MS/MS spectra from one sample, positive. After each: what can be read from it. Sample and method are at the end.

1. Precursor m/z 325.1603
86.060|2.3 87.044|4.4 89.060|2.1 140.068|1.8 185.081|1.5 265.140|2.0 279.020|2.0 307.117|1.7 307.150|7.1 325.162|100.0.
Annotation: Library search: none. Ranked ion formulas (unconfirmed): C12H25N2O8+ (score 0.67, explains 54%). Top candidate: [M+H]+ of C12H24N2O8. Neutral losses: H2O to 307.150, C2H4O2 to 265.140. Fragments with one fitting formula: 89.060 C4H9O2+, 87.044 C4H7O2+, 86.060 C4H8NO+. Commonly read as 89.060 (polyethylene glycol unit), though other structures fit. RT 2.1 min.

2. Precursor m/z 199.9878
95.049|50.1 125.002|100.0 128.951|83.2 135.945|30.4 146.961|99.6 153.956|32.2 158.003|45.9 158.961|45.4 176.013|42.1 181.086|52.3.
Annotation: Probably not a sample metabolite as such: iron adduct ion, FeC5H8N2O3+. RT 2.2 min.

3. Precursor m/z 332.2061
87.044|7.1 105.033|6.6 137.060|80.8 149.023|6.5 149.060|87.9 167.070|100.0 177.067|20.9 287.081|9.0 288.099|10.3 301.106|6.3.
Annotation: Ion C16H30NO6+, likely [M+NH4]+ of C16H26O6; structure open. This scan alone may not settle the call. RT 2.2 min.

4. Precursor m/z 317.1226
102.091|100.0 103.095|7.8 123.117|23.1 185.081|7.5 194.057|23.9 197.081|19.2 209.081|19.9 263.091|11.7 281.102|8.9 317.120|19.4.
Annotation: Ion C14H21O8+, likely [M+H]+ of C14H20O8; structure open. RT 2.2 min.

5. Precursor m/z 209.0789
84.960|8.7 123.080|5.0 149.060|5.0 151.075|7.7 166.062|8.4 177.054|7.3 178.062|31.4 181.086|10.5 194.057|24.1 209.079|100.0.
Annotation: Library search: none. Formula: undetermined. Fragments with one fitting formula: 123.080 C8H11O+. RT 2.1 min.

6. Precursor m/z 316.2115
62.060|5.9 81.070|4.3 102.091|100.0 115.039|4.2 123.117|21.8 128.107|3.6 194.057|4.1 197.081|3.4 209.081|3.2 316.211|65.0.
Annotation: Ion C16H30NO5+, likely [M+H]+ of C16H29NO5; structure open. Likely class: Fatty Acyls. RT 2.1 min.
Candidates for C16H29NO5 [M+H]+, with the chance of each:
- 0.11 COC(=O)CCC(=O)OCCN1C(C)(C)CC(O)CC1(C)C
- 0.03 CC1(C)CC(OC(=O)CCCC(=O)O)CC(C)(C)N1CCO (in silico)
- 0.03 COC(=O)CCC(=O)OC1CC(C)(C)N(CCO)C(C)(C)C1 (in silico)
- 0.83 something else

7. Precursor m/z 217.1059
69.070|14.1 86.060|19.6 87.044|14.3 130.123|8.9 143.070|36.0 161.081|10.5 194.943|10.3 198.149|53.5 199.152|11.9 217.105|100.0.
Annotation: Ion formula C9H14N4NaO+; adduct and structure open. This scan alone may not settle the call. RT 2.2 min.

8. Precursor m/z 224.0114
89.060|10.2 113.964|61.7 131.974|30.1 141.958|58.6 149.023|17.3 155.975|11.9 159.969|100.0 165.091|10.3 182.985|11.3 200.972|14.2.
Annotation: Probably not a sample metabolite as such: iron adduct ion, FeC7H10N3O2+. RT 2.2 min.

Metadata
Mass spectrometer: Q Exactive
Study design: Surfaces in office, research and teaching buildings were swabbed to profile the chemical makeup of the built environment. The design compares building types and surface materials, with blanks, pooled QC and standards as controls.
Run type: pooled QC
Method: C18 positive ESI Q Exactive Plus
Project: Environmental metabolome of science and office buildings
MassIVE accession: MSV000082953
